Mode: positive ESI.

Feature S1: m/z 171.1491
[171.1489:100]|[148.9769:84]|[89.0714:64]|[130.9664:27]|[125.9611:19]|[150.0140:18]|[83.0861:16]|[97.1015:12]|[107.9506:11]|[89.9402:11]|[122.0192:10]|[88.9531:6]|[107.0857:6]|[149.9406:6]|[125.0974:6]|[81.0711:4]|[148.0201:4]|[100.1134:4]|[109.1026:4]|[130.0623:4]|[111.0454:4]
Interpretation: Best ion formula, uncertain: C9H19N2O+. RT 2.9 min.

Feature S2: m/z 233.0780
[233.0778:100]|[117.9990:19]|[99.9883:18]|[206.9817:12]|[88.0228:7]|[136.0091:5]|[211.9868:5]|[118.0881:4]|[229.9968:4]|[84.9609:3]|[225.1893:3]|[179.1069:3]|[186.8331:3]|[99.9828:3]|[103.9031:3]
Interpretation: Composition C11H14NaO4+; not identified further. Another ion of the same compound would help confirm this. RT 2.9 min.

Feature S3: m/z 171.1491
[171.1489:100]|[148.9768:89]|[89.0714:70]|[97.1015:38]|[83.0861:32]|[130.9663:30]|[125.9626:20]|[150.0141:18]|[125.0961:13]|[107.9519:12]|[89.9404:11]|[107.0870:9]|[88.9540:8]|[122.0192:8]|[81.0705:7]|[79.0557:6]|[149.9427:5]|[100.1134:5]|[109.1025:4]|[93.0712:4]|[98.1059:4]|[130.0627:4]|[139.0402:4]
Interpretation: Best ion formula, uncertain: C9H19N2O+. RT 2.9 min.

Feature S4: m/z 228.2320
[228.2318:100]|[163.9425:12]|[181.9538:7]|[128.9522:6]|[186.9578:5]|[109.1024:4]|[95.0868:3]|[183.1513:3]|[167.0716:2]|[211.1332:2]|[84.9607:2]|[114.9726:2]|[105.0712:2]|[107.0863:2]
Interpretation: Best ion formula, uncertain: C14H30NO+. A better scan would help confirm this. RT 2.9 min.

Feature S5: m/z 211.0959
[149.0595:100] [C9H9O2+ (loss of C2H6O2)]|[105.0338:56] [C7H5O+]|[91.0547:31] [C7H7+]|[99.0444:16] [C5H7O2+]|[150.0653:12]|[107.0870:11]|[109.1026:10]|[153.0927:9]|[211.0974:9] [precursor]|[119.0867:9] [C9H11+ (loss of C2H4O4)]|[151.0403:8] [C8H7O3+ (loss of C3H8O)]|[193.1235:5]|[95.0865:5] [C7H11+]|[109.0658:5] [C7H9O+]|[123.0818:5]|[167.0716:5] [C9H11O3+ (loss of C2H4O)]|[95.0504:5]|[93.0710:4] [C7H9+]|[106.0378:4]
Interpretation: Tentatively 2-(2-Hydroxyethoxy)ethyl benzoate, O=C(OCCOCCO)c1ccccc1 (C11H14O4, [M+H]+). A better scan would help confirm this. Estimated probability 0.55. RT 3.0 min.
Ranked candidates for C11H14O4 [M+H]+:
- 2-(2-Hydroxyethoxy)ethyl benzoate, O=C(OCCOCCO)c1ccccc1, p=55%
- something else, p=45%

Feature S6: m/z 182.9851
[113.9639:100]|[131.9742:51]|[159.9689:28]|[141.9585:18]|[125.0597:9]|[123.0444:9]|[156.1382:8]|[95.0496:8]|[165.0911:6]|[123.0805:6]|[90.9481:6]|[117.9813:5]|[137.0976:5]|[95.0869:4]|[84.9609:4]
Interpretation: Probably not a sample metabolite as such: iron adduct ion, FeC5H7N2O2+. A better scan would help confirm this. Estimated probability 0.92. RT 2.9 min.

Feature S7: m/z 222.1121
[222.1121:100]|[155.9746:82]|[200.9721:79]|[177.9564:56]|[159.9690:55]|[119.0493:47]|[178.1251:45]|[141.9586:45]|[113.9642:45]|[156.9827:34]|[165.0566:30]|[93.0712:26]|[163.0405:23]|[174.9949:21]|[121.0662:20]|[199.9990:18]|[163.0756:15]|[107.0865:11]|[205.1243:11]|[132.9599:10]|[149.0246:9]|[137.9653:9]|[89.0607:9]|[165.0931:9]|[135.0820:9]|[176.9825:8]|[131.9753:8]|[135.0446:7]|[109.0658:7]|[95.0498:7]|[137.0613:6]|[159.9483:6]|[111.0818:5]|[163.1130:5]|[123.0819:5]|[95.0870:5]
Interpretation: Composition C12H16NO3+; not identified further. A better scan would help confirm this. Much of the strong signal is not assigned to this ion. RT 3.0 min.

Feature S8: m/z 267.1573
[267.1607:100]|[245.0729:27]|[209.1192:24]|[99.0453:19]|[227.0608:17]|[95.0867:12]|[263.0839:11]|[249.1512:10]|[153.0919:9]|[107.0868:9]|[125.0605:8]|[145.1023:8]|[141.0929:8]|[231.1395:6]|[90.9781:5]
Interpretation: No confident match or formula. RT 2.9 min.

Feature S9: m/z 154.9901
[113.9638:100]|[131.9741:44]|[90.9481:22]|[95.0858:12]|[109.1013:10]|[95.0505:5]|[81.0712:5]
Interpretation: Probably not a sample metabolite as such: iron adduct ion, FeC4H7N2O+. Estimated probability 0.92. RT 2.9 min.

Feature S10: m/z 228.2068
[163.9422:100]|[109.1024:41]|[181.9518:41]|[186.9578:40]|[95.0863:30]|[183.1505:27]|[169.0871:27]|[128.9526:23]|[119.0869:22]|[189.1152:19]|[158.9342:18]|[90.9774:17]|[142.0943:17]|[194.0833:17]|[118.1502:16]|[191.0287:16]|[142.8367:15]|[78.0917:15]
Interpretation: Best ion formula, uncertain: C12H26N3O+. A better scan would help confirm this. RT 2.9 min.

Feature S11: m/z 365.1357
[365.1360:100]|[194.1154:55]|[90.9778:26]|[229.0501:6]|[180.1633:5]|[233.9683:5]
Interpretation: Best ion formula, uncertain: C20H22NaO5+. Another ion of the same compound would help confirm this. RT 2.9 min.

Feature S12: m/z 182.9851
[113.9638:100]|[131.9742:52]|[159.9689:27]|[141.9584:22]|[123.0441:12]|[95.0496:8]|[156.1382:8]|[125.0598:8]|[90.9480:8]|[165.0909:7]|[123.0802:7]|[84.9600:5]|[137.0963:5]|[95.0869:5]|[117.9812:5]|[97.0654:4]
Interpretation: Probably not a sample metabolite as such: iron adduct ion, FeC5H7N2O2+. A better scan would help confirm this. Estimated probability 0.92. RT 3.0 min.

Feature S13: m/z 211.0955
[149.0596:100] [C9H9O2+ (loss of C2H6O2)]|[105.0338:67] [C7H5O+]|[91.0546:38] [C7H7+]|[150.0654:17]|[99.0454:16]|[109.1027:12]|[107.0872:11]|[95.0868:10] [C7H11+]|[119.0866:9] [C9H11+ (loss of C2H4O4)]|[93.0708:7] [C7H9+]|[95.0504:6] [C6H7O+]|[135.0817:5] [C9H11O+ (loss of C2H4O3)]|[106.0380:5]|[153.0921:5] [C9H13O2+ (loss of C2H2O2)]|[167.0715:5] [C9H11O3+ (loss of C2H4O)]|[195.1036:5]|[133.1022:5] [C10H13+ (loss of CH2O4)]|[109.0658:5] [C7H9O+]|[151.1129:5]|[145.0440:4]|[211.0973:4] [precursor]|[83.0229:4]|[165.0930:4]
Interpretation: Tentatively 2-(2-Hydroxyethoxy)ethyl benzoate, O=C(OCCOCCO)c1ccccc1 or a related isomer (C11H14O4, [M+H]+). Estimated probability 0.51. RT 2.9 min.
Ranked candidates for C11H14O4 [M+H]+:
- 2-(2-Hydroxyethoxy)ethyl benzoate, O=C(OCCOCCO)c1ccccc1, p=41%
- something else, p=59%

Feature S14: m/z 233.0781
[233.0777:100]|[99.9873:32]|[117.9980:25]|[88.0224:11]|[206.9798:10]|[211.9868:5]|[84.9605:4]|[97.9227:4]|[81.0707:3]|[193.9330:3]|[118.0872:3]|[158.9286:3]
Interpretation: Composition C11H14NaO4+; not identified further. Another ion of the same compound would help confirm this. RT 3.0 min.

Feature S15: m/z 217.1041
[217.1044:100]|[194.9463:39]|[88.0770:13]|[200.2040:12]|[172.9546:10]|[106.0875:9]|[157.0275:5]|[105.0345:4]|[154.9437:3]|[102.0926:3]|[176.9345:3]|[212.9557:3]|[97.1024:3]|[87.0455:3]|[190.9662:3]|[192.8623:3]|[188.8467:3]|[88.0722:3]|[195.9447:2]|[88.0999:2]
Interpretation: Reads as inorganic or metal-containing ion. A better scan would help confirm this. Estimated probability 0.77. RT 2.9 min.

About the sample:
Mass spectrometer: Orbitrap (Q-Exactive)
Study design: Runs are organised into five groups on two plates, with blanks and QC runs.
Run type: blank
Accession: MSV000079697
